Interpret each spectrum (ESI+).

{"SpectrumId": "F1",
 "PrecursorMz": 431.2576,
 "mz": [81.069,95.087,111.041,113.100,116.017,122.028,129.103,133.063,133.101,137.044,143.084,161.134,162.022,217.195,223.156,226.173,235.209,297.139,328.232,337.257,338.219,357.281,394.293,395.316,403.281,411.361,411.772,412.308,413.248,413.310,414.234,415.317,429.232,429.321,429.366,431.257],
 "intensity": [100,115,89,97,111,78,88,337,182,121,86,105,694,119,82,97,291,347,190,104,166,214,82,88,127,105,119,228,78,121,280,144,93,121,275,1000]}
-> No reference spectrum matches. Formula: undetermined. Mass differences fit H2O to 413.248. By mass alone: 133.101 C10H13+, 81.069 C6H9+. tR 6.2 min.

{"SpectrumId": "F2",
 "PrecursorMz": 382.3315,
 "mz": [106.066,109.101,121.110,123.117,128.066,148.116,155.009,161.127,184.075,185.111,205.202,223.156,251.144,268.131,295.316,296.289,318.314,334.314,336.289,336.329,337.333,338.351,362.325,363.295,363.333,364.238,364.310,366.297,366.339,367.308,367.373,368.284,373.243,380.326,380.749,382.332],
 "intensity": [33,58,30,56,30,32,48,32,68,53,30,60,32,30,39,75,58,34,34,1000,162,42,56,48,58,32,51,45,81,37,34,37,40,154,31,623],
 "ann": ["","C8H13+","","C9H15+","","","","","","","","","","","","","C22H40N+ (loss of CH2O2 + H2O)","","","C22H42NO+ (loss of CH2O2)","","","","","","","","","","","","","","","","C23H44NO3+ (precursor)"]}
-> Best ion formula, uncertain: C23H44NO3+. Estimated probability 0.79. tR 8.1 min.

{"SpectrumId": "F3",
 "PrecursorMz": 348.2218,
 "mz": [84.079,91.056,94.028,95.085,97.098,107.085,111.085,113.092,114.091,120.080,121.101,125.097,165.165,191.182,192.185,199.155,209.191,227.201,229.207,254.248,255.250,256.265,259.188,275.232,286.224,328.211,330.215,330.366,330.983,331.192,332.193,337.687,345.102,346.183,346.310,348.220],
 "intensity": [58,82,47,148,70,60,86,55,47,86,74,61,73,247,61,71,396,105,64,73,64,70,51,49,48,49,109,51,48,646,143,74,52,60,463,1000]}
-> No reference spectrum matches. Formula: undetermined. By mass alone: 165.165 C12H21+, 125.097 C8H13O+, 95.085 C7H11+. tR 6.0 min.

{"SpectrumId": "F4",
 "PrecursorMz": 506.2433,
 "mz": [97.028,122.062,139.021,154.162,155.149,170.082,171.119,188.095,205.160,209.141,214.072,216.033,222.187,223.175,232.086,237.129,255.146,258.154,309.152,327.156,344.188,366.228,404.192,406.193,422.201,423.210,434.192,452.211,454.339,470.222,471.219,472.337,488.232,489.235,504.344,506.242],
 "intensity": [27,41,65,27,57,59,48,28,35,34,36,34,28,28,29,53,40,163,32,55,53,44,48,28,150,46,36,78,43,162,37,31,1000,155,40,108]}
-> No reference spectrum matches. Formula: undetermined. Mass differences fit H2O to 488.232, 2 H2O to 470.222. tR 5.3 min.

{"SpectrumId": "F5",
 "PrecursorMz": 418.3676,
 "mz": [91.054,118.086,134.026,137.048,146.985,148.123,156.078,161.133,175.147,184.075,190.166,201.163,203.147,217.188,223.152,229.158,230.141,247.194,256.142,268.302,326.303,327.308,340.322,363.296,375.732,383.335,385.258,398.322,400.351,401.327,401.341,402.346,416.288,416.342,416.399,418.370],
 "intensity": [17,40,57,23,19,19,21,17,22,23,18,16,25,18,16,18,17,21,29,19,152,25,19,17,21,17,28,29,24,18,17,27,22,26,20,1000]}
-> Best ion formula, uncertain: C27H48NO2+. This scan alone may not settle the call. tR 7.9 min.

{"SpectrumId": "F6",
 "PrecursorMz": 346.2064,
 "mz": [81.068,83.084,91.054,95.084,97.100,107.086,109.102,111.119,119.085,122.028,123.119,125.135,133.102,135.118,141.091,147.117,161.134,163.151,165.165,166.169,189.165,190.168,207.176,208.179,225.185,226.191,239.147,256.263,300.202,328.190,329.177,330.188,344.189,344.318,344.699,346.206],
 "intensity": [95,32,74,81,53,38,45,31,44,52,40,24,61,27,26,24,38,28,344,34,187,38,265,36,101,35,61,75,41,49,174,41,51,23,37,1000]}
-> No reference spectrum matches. Tentative formulas, best first: C17H32NO4S+, score 0.88. The first would be C17H31NO4S as [M+H]+. Assuming C17H32NO4S+: main product ions: 329.177 C17H29O4S+, 300.202 C16H30NO2S+, 239.147 C14H23OS+, 225.185 C14H25O2+, 207.176 C14H23O+, 189.165 C14H21+, 165.165 C12H21+, 161.134 C12H17+, 147.117 C11H15+, 141.091 C8H13O2+, 133.102 C10H13+, 122.028 C3H8NO2S+, 119.085 C9H11+, 109.102 C8H13+, 107.086 C8H11+, 91.054 C7H7+. Mass differences fit CH2O2 to 300.202. tR 5.7 min.

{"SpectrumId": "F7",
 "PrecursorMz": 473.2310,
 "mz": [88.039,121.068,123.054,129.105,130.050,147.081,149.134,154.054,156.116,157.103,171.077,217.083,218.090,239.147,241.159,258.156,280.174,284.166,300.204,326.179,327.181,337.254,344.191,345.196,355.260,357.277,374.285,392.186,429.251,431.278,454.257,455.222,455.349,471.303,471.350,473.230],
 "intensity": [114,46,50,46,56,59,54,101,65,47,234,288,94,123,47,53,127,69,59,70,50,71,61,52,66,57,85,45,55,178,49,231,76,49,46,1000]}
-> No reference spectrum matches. Tentative formulas, best first: C22H37N2O7S+, score 0.16. Mass differences fit H2O to 455.222. By mass alone: 157.103 C12H13+, 130.050 C5H8NO3+, 88.039 C3H6NO2+. tR 5.7 min.

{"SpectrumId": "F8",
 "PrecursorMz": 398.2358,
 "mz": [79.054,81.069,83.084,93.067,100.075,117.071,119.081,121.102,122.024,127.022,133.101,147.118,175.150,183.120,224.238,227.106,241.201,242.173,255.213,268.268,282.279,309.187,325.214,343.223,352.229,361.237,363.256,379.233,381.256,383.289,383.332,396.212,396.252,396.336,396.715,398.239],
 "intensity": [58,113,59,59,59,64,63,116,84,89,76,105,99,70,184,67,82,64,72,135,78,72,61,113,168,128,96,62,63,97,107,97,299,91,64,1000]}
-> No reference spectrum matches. Formula: undetermined. Mass differences fit CH2O2 to 352.229. By mass alone: 147.118 C11H15+, 121.102 C9H13+, 119.081 C4H11N2O2+, 117.071 C9H9+, 79.054 C6H7+. tR 6.4 min.

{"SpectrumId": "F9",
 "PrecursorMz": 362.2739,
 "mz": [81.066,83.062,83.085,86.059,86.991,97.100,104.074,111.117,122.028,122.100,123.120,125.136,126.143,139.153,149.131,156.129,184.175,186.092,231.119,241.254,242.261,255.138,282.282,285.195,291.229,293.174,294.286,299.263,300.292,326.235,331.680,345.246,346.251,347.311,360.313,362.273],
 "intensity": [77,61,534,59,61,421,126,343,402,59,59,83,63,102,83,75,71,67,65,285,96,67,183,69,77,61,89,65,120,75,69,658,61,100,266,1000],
 "ann": ["","","C6H11+","","C3H3OS+","","","C8H15+","C3H8NO2S+","","","","","","","","","","","C16H33O+","","","C18H36NO+ (loss of CH4O2S)","","","","","","C18H38NO2+ (loss of CH2OS)","","","C19H37O3S+ (loss of NH3)","","","","C19H40NO3S+ (precursor)"]}
-> Best ion formula, uncertain: C19H40NO3S+. Estimated probability 0.59. tR 6.9 min.

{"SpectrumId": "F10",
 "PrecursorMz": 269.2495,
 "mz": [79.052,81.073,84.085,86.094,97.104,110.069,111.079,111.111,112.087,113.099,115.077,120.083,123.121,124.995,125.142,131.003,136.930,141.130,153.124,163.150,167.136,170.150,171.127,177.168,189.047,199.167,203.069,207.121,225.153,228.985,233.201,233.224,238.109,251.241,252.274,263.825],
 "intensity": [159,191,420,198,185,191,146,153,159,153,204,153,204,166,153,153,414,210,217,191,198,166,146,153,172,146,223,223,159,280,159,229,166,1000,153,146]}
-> Best ion formula, uncertain: C17H33O2+. Some main peaks are unassigned, so the spectrum may be mixed. tR 8.0 min.

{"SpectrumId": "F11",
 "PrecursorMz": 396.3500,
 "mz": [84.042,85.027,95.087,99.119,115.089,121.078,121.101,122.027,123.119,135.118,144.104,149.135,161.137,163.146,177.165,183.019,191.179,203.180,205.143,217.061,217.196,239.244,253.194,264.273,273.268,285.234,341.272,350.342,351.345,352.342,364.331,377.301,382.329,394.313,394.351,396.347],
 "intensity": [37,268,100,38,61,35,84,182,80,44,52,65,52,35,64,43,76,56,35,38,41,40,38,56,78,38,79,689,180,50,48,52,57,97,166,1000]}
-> Best ion formula, uncertain: C24H46NO3+. tR 8.3 min.

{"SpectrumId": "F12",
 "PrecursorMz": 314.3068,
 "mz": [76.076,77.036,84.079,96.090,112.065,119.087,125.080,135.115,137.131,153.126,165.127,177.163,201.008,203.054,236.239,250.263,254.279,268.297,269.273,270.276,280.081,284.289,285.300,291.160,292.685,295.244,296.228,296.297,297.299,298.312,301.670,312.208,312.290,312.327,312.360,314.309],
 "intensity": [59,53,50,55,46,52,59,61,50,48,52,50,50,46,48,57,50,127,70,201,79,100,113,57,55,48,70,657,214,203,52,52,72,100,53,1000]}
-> Composition C19H40NO2+; not identified further. tR 8.4 min.

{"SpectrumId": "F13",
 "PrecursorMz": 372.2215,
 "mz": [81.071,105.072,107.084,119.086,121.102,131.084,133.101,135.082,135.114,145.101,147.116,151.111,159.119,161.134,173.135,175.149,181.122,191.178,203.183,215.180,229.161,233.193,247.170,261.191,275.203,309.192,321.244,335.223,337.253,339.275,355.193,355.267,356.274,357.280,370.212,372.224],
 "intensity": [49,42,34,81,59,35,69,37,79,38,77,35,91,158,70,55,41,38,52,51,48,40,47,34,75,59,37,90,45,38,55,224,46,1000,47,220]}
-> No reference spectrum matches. Formula: undetermined. By mass alone: 161.134 C12H17+, 133.101 C10H13+, 121.102 C9H13+, 119.086 C9H11+. tR 5.9 min.

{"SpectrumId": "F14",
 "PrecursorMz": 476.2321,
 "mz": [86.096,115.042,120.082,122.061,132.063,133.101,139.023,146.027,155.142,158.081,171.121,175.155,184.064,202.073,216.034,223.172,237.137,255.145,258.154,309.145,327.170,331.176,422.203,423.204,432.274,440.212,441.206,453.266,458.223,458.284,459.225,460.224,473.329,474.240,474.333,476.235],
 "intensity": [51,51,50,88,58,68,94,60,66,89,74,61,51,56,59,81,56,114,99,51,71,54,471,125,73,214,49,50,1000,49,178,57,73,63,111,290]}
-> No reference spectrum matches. Formula: undetermined. Mass differences fit H2O to 458.223, 2 H2O to 440.212. By mass alone: 122.061 C7H8NO+, 86.096 C5H12N+. tR 5.4 min.

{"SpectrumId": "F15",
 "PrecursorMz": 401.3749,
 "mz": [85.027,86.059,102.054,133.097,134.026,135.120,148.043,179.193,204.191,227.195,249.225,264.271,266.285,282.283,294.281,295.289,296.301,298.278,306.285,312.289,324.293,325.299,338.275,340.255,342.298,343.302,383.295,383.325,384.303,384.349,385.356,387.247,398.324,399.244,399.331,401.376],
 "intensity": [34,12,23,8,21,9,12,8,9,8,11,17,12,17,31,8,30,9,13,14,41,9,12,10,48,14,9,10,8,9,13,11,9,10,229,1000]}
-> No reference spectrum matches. Formula: undetermined. By mass alone: 102.054 C4H8NO2+, 86.059 C4H8NO+. tR 7.5 min.

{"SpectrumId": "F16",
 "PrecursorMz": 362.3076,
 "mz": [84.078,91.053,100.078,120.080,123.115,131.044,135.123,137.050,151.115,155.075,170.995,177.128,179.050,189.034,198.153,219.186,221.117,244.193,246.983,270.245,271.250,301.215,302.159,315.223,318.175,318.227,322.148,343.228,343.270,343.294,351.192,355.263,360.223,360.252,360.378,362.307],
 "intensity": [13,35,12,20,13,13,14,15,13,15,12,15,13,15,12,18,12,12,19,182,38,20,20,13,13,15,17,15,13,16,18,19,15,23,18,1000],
 "ann": ["","C7H7+","","C8H10N+","","","","","","","","C12H17O+","","","","","","","","C16H32NO2+ (loss of C7H8)","","","","","","","","","","","","","","","","C23H40NO2+ (precursor)"]}
-> Best ion formula, uncertain: C23H40NO2+. Estimated probability 0.88. tR 5.7 min.

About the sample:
Species: Mus musculus
Mass spectrometer: maXis
Study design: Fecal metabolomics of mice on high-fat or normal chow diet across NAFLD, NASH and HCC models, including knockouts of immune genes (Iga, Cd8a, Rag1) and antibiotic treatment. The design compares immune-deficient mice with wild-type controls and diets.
Health: NASH, obesity, CD8KO
Antibiotics: none
Method: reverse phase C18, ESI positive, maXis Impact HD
Extract: ethanol-water (9:1)
Treatment: high-fat diet
Strain: C57Bl/6
Time: 6 months
Material: feces
Genotype: Cd8a knockout
Dataset: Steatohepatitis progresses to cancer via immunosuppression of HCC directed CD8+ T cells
